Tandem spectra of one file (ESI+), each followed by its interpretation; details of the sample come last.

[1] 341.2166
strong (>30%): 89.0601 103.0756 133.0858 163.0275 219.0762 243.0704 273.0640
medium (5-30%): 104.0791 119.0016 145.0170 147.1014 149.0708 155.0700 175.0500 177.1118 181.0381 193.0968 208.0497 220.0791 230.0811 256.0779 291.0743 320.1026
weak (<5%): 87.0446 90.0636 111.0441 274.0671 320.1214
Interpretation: [M+H]+ of C15H32O8; a weak lead is COCCOCCOCCOCCOCCOCCOCCO or something close to it. Class: Organooxygen compounds. Confidence 0.51. RT 255 s.
Annotated peaks: 89.0601 = C4H9O2+; 103.0756 = C5H11O2+; 111.0441 = C6H7O2+; 147.1014 = C7H15O3+ (C8H18O5 lost); 177.1118 = C8H17O4+ (C7H16O4 lost)
Candidates for C15H32O8 [M+H]+, with the chance of each: COCCOCCOCCOCCOCCOCCOCCO (0.27); other (0.73)

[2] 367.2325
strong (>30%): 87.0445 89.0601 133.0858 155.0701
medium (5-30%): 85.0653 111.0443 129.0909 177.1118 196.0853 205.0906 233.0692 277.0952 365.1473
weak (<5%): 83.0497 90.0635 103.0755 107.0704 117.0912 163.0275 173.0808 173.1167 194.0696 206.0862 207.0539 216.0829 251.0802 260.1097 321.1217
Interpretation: Likely formula C17H34O8 ([M+H]+, ion C17H35O8+). Confidence 0.82. RT 257 s.
Annotated peaks: 83.0497 = C5H7O+; 85.0653 = C5H9O+; 87.0445 = C4H7O2+; 89.0601 = C4H9O2+; 103.0755 = C5H11O2+; 111.0443 = C6H7O2+; 117.0912 = C6H13O2+; 129.0909 = C7H13O2+; 173.1167 = C9H17O3+ (C8H18O5 lost); 177.1118 = C8H17O4+ (C9H18O4 lost)

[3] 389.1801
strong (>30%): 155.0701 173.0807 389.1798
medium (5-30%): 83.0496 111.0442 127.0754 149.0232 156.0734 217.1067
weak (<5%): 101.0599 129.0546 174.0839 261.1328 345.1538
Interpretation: [M+H]+ of C18H28O9; a weak lead is 1,4,7,14,17-pentaoxacyclotricosane-8,13,18,23-tetrone, O=C1CCCCC(=O)OCCOC(=O)CCCCC(=O)OCCOCCO1 or something close to it. Confidence 0.52. RT 256 s.
Annotated peaks: 83.0496 = C5H7O+; 111.0442 = C6H7O2+; 127.0754 = C7H11O2+; 129.0546 = C6H9O3+; 149.0232 = C8H5O3+; 217.1067 = C10H17O5+ (C8H12O4 lost); 261.1328 = C12H21O6+ (C6H8O3 lost); 345.1538 = C16H25O8+ (C2H4O lost); 389.1798 = C18H29O9+ precursor
Candidates for C18H28O9 [M+H]+, with the chance of each: 1,4,7,14,17-pentaoxacyclotricosane-8,13,18,23-tetrone, O=C1CCCCC(=O)OCCOC(=O)CCCCC(=O)OCCOCCO1 (0.38); other (0.62)

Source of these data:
Source: Homo sapiens
Mass spectrometer: Q Exactive
Preparation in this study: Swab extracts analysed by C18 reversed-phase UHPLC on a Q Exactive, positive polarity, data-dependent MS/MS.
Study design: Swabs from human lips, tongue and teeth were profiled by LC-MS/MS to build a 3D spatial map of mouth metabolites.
Material: mouth swab
Method: C18 RP-UHPLC, Q Exactive, positive mode
Project: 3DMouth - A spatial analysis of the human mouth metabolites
